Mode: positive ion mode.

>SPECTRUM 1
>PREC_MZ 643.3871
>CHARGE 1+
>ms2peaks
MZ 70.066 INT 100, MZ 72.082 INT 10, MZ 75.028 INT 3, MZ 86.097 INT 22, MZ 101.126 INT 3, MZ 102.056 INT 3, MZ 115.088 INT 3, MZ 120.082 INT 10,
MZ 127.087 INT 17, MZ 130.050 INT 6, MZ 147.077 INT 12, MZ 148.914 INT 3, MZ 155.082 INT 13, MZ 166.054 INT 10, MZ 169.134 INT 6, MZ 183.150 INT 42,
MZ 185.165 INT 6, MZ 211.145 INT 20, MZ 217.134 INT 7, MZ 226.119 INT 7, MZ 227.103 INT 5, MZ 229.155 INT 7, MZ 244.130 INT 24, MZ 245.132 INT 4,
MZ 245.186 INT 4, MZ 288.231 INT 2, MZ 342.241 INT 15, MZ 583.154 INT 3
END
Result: Small ions: 169.134 C9H17N2O+, 155.082 C7H11N2O2+, 147.077 C5H11N2O3+, 130.050 C5H8NO3+, 127.087 C6H11N2O+, 120.082 C8H10N+, 86.097 C5H12N+. Formula: undetermined. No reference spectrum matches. RT = 380 s

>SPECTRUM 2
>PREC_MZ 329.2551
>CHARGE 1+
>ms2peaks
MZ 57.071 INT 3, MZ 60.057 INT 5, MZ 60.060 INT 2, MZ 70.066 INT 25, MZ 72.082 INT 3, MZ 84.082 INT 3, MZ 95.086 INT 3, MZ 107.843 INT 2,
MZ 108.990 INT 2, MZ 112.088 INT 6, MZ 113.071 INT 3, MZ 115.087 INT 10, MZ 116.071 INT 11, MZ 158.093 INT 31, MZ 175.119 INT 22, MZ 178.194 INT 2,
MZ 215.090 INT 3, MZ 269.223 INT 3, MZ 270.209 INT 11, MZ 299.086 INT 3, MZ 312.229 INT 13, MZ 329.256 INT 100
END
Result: Tentatively C10:0 N-Acyl Arginine, CCCCCCCCCC(=O)NC(CCCNC(=N)N)C(=O)O or a related isomer (C16H32N4O3, [M+H]+). This structure is predicted, not taken from a compound database. Likely class: Carboxylic acids and derivatives. Confidence 0.78. RT = 413 s.
Structure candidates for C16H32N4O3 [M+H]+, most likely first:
- C10:0 N-Acyl Arginine, CCCCCCCCCC(=O)NC(CCCNC(=N)N)C(=O)O (in silico): 0.78
- not listed: 0.22
Fragment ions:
- 329.256 C16H33N4O3+ precursor
- 312.229 C16H30N3O3+ loss of NH3
- 269.223 C15H29N2O2+ loss of CH4N2O
- 175.119 C6H15N4O2+ loss of C10H18O
- 158.093 C6H12N3O2+ loss of C10H21NO
- 116.071 C5H10NO2+
- 115.087 C5H11N2O+
- 113.071 C5H9N2O+
- 112.088 C5H10N3+
- 95.086 C7H11+
- 84.082 C5H10N+
- 72.082 C4H10N+
- 70.066 C4H8N+
- 57.071 C4H9+

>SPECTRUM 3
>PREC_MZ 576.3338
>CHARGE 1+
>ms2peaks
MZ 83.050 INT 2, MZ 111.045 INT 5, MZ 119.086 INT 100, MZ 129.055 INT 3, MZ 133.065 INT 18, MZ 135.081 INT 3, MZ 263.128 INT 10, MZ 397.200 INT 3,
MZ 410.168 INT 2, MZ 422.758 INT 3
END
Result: Ranked ion formulas (unconfirmed): C35H46NO6+ (score 0.70, explains 71%). Under C35H46NO6+: fragments: 263.128 C15H19O4+, 133.065 C9H9O+, 119.086 C9H11+, 111.045 C6H7O2+. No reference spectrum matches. RT = 711 s

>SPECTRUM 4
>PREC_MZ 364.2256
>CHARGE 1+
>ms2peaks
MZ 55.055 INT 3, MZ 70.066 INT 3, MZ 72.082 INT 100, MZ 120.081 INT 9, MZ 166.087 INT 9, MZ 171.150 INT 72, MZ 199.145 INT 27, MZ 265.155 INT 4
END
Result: Likely Val-Val-Phe, CC(C)C(N)C(=O)NC(C(=O)NC(Cc1ccccc1)C(=O)O)C(C)C or a close isomer (C19H29N3O4, [M+H]+). Likely class: Polypeptides. Confidence 0.76. RT = 239 s.
Structure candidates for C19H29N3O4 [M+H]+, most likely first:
- Val-Val-Phe, CC(C)C(N)C(=O)NC(C(=O)NC(Cc1ccccc1)C(=O)O)C(C)C: 0.76
- not listed: 0.24
Fragment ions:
- 265.155 C14H21N2O3+ loss of C5H9NO
- 199.145 C10H19N2O2+ loss of C9H11NO2
- 171.150 C9H19N2O+ loss of C10H11NO3
- 166.087 C9H12NO2+ loss of C10H18N2O2
- 120.081 C8H10N+
- 72.082 C4H10N+

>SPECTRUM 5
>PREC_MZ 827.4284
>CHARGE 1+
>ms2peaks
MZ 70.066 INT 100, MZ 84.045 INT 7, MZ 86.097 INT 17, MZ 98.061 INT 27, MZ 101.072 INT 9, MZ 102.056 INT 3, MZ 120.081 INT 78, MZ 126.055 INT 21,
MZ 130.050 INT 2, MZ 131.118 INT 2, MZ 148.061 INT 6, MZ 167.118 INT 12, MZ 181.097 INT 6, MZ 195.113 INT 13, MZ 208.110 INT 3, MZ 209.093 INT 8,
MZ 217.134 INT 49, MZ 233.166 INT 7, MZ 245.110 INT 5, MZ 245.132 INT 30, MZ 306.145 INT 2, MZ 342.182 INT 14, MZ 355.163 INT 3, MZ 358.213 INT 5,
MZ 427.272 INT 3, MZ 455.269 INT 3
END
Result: C40H59N8O11+; most likely C40H58N8O11 as [M+H]+. No structure assigned. This scan alone may not settle the call. Confidence 0.82. RT = 297 s.
Fragment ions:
- 342.182 C19H24N3O3+
- 245.110 C5H17N4O7+
- 233.166 C14H21N2O+
- 217.134 C13H17N2O+
- 209.093 C10H13N2O3+
- 195.113 C10H15N2O2+
- 181.097 C9H13N2O2+
- 167.118 C9H15N2O+
- 148.061 C5H10NO4+
- 126.055 C6H8NO2+
- 120.081 C8H10N+
- 101.072 C4H9N2O+
- 98.061 C5H8NO+
- 86.097 C5H12N+
- 84.045 C4H6NO+
- 70.066 C4H8N+

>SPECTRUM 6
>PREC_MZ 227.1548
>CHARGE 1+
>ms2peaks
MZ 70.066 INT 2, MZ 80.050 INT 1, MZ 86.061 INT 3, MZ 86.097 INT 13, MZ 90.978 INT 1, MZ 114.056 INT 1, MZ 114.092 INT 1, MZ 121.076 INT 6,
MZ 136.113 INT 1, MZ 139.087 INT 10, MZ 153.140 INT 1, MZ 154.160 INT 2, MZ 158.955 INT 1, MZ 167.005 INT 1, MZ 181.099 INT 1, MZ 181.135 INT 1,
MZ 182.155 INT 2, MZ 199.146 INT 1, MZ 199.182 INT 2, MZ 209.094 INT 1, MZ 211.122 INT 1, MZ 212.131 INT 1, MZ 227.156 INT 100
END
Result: Tentative composition C15H19N2+. The call may need more than this one scan. Confidence 0.75. RT = 592 s.
Fragment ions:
- 227.156 C15H19N2+ precursor
- 136.113 C9H14N+ loss of C6H5N
- 121.076 C7H9N2+ loss of C8H10
- 86.097 C5H12N+ loss of C10H7N
- 80.050 C5H6N+ loss of C10H13N
- 70.066 C4H8N+ loss of C11H11N

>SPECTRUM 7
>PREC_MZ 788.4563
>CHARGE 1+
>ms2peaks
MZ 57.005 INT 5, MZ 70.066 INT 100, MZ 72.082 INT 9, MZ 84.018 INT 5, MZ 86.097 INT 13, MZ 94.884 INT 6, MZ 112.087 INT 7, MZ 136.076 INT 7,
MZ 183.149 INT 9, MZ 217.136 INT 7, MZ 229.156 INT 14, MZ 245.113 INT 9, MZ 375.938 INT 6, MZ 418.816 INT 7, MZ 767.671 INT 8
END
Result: Small ions: 136.076 C8H10NO+, 112.087 C5H10N3+, 86.097 C5H12N+. Formula: undetermined. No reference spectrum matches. RT = 401 s

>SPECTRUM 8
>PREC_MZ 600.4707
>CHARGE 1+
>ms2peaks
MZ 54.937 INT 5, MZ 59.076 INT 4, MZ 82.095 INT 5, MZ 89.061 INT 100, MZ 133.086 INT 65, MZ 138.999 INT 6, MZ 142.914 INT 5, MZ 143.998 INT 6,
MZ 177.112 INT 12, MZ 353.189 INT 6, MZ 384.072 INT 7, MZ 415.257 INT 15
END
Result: Tentatively Polidocanol, CCCCCCCCCCCCOCCOCCOCCOCCOCCOCCOCCOCCOCCO or a related isomer (C30H62O10, [M+NH4]+). Likely class: Organooxygen compounds. Confidence 0.70. RT = 685 s.
Structure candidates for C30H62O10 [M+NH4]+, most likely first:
- Polidocanol, CCCCCCCCCCCCOCCOCCOCCOCCOCCOCCOCCOCCOCCO: 0.70
- not listed: 0.30
Fragment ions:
- 177.112 C8H17O4+
- 133.086 C6H13O3+
- 89.061 C4H9O2+

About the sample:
Species: Bifidobacterium longum
Instrument: Q Exactive
Preparation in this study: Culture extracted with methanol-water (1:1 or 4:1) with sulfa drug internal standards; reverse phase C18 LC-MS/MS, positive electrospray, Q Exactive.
Time: 18 h
Extract: methanol-water 1:1
Strain: ATCC 15697
Treatment: no chemical mixture (control)
Method: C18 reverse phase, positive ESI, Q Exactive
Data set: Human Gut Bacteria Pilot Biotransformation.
Tags: biotransformation, hamburger
